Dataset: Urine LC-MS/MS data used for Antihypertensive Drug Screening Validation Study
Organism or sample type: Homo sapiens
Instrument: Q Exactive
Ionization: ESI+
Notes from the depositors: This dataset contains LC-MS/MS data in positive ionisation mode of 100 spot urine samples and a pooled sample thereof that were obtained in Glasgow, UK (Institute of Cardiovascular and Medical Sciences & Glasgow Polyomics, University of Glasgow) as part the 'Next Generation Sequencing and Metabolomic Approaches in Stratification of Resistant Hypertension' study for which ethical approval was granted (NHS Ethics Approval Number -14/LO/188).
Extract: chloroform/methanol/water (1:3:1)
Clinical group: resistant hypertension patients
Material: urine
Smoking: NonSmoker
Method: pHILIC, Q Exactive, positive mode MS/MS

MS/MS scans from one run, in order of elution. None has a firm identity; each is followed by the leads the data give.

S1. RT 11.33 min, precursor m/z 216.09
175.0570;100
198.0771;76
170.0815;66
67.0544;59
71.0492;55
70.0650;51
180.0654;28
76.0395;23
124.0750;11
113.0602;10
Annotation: By mass alone: 71.0492 C4H7O+, 70.0650 C4H8N+, 67.0544 C5H7+. No confident formula. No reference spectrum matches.

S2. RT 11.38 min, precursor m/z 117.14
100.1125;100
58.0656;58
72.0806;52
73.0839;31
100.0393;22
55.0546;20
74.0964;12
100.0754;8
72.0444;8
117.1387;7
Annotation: By mass alone: 100.1125 C6H14N+, 74.0964 C4H12N+, 72.0806 C4H10N+, 58.0656 C3H8N+. No confident formula. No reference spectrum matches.

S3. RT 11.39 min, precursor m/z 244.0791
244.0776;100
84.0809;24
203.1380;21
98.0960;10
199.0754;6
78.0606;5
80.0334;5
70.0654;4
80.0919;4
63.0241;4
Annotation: By mass alone: 84.0809 C5H10N+, 70.0654 C4H8N+. No confident formula. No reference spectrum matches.

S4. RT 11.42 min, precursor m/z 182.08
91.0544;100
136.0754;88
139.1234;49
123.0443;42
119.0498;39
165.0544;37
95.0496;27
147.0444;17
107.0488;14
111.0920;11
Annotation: By mass alone: 136.0754 C8H10NO+, 123.0443 C7H7O2+, 107.0488 C7H7O+, 95.0496 C6H7O+, 91.0544 C7H7+. No confident formula. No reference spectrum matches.

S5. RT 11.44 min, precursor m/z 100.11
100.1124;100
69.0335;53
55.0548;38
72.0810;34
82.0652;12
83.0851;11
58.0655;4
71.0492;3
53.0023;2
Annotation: By mass alone: 83.0851 C6H11+. No confident formula. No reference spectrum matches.

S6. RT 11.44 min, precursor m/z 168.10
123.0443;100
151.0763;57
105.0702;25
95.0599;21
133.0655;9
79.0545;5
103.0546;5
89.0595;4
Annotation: By mass alone: 95.0599 C5H7N2+. No confident formula. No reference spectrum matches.

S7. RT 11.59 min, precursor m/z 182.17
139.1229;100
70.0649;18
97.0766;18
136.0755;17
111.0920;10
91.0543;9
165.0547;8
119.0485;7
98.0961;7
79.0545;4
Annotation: No confident formula. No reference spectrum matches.

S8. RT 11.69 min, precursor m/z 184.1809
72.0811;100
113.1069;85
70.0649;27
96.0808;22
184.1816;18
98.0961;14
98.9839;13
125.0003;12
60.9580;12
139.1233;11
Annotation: By mass alone: 139.1233 C8H15N2+, 113.1069 C6H13N2+, 98.0961 C6H12N+, 96.0808 C6H10N+, 72.0811 C4H10N+, 70.0649 C4H8N+. No confident formula. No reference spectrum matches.

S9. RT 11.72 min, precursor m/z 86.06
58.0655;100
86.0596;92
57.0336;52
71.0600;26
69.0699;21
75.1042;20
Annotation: By mass alone: 58.0655 C3H8N+, 57.0336 C3H5O+. No confident formula. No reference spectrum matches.

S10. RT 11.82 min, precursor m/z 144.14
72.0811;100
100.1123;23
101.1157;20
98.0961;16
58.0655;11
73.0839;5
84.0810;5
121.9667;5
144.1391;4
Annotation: By mass alone: 100.1123 C6H14N+, 72.0811 C4H10N+, 58.0655 C3H8N+. No confident formula. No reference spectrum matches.

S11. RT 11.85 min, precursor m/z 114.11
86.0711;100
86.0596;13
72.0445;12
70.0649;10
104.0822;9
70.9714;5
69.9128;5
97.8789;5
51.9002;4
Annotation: No confident formula. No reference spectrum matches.

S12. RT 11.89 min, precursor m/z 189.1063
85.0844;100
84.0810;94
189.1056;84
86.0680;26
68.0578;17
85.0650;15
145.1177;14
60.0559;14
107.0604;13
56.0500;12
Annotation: The ion is C7H14N3O3+. What was isolated is the M+1 isotope of that ion.

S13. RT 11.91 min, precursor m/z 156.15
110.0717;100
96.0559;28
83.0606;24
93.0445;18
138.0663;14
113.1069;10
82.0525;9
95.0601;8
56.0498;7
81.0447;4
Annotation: By mass alone: 113.1069 C6H13N2+, 83.0606 C4H7N2+, 56.0498 C3H6N+. No confident formula. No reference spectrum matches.

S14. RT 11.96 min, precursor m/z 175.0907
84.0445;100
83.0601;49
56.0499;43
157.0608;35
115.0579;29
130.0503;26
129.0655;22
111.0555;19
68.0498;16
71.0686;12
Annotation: Ion C6H12N3O3+, likely [M+H]+ of C6H11N3O3; structure open. What was isolated is the M+1 isotope of that ion. Estimated probability 0.89.

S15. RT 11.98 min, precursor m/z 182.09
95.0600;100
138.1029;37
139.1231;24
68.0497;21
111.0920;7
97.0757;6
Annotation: By mass alone: 111.0920 C6H11N2+, 97.0757 C5H9N2+, 68.0497 C4H6N+. No confident formula. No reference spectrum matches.
